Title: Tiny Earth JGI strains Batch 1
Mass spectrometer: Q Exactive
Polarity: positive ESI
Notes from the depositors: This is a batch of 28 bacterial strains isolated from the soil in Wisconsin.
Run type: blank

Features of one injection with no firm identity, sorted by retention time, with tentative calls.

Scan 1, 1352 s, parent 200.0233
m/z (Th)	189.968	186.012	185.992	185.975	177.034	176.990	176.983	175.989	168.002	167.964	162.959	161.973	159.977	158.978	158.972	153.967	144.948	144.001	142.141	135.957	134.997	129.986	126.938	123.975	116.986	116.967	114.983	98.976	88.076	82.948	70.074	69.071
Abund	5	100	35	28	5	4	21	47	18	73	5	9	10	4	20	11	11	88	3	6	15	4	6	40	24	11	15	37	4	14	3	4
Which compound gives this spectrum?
Likely inorganic or metal-containing ion.

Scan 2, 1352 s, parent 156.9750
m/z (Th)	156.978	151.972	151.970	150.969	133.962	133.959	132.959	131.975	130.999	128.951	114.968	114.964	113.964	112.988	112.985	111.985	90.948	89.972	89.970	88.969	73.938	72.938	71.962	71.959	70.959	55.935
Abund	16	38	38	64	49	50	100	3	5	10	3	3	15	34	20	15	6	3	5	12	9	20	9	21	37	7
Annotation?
Likely inorganic or metal-containing ion.

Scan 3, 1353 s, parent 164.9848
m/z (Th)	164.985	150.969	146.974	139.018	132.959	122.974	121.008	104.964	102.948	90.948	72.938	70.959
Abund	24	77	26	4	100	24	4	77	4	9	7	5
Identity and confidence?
Likely inorganic or metal-containing ion.

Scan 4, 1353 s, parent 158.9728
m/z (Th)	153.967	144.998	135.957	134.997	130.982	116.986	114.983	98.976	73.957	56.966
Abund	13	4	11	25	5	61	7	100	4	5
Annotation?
Likely inorganic or metal-containing ion.

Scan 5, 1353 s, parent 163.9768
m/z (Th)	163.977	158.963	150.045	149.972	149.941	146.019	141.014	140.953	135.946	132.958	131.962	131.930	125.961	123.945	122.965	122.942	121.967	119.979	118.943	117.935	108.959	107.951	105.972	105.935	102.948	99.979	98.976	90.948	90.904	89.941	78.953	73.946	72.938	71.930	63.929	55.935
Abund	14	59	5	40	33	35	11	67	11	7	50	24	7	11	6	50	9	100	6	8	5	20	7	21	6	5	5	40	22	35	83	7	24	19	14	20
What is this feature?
Likely inorganic or metal-containing ion.

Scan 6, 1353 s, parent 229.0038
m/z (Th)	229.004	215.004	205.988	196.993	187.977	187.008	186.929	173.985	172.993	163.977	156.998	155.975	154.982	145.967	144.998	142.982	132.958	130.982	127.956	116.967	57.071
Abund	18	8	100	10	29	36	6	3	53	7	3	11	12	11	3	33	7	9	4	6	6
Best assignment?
Likely inorganic or metal-containing ion.

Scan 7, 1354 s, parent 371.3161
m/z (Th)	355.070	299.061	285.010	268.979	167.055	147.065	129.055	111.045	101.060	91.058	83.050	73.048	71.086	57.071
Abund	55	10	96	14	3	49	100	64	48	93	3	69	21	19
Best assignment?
[M+H]+ of C22H42O4; best candidate, uncertain: Di(2-ethylhexyl) adipate, CCCCC(CC)COC(=O)CCCCC(=O)OCC(CC)CCCC. Some main peaks are unassigned, so the spectrum may be mixed.

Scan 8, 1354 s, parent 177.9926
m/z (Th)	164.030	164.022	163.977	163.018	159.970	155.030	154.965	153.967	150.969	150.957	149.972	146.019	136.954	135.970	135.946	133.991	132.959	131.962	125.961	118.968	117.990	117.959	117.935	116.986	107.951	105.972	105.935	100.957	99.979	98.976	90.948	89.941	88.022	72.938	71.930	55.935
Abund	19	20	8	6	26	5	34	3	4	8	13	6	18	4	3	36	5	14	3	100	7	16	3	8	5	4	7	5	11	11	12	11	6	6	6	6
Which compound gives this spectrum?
Likely inorganic or metal-containing ion.

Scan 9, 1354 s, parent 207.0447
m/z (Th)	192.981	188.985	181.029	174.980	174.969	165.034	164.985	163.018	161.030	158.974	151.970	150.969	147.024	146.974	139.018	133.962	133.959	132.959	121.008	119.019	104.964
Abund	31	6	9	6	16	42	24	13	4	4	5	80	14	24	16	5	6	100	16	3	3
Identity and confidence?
Likely inorganic or metal-containing ion.

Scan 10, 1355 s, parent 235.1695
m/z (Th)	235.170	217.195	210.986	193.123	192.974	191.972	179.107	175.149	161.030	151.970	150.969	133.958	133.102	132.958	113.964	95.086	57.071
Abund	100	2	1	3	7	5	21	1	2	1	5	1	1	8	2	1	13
ion	C15H23O2+ (precursor)	-	-	C12H17O2+ loss of C3H6	-	-	C11H15O2+ loss of C4H8	C13H19+ loss of C2H4O2	-	-	-	-	C10H13+	-	-	C7H11+	C4H9+
Identity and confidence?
Likely formula C15H22O2 ([M+H]+, ion C15H23O2+).
Candidates for C15H22O2 [M+H]+, with the chance of each: 3,5-Ditert-butyl-4-hydroxybenzaldehyde, CC(C)(C)c1cc(C=O)cc(C(C)(C)C)c1O 0.19; 3,5-Di-tert-butylsalicylaldehyde, CC(C)(C)c1cc(C=O)c(O)c(C(C)(C)C)c1 0.09; not listed 0.72

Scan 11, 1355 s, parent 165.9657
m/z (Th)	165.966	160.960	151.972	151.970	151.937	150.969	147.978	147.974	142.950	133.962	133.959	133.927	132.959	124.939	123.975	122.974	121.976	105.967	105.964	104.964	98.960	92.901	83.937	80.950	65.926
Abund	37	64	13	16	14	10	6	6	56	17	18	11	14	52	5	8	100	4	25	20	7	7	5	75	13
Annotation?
Likely inorganic or metal-containing ion.

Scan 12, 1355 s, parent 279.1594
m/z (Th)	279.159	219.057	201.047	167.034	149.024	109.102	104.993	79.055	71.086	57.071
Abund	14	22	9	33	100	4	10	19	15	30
ion	C16H23O4+ (precursor)	-	-	C8H7O4+	C8H5O3+	-	-	C6H7+	C5H11+	C4H9+
Identity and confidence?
[M+H]+ of C16H22O4; best candidate, uncertain: MEHP, CCCCC(CC)COC(=O)c1ccccc1C(=O)O. Class: Benzene and substituted derivatives.
Candidates for C16H22O4 [M+H]+, with the chance of each: MEHP, CCCCC(CC)COC(=O)c1ccccc1C(=O)O 0.64; Octyl hydrogen phthalate, CCCCCCCCOC(=O)c1ccccc1C(=O)O 0.04; not listed 0.32

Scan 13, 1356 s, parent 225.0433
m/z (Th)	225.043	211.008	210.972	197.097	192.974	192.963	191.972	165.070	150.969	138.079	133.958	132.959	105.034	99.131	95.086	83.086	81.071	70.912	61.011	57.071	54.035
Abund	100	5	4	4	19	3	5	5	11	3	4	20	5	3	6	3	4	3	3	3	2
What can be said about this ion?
By mass alone: 83.086 C6H11+, 81.071 C6H9+, 57.071 C4H9+, 54.035 C3H4N+.

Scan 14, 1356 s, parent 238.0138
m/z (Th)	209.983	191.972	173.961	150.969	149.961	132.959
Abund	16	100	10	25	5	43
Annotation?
Likely inorganic or metal-containing ion.

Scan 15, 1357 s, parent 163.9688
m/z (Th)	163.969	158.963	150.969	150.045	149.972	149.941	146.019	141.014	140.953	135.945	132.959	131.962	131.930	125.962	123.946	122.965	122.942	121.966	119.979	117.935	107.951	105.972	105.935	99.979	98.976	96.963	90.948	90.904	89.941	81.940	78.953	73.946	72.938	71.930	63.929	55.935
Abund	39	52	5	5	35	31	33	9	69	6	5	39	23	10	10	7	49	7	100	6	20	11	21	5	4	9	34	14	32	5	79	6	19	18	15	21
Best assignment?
Likely inorganic or metal-containing ion.

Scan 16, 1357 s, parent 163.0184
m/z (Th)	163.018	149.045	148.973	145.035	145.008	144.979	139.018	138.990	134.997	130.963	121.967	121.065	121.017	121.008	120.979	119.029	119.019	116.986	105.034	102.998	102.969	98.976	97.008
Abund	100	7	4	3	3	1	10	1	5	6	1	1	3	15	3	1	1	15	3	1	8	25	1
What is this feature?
Reads as calcium adduct ion (CaC6H7N2O+).
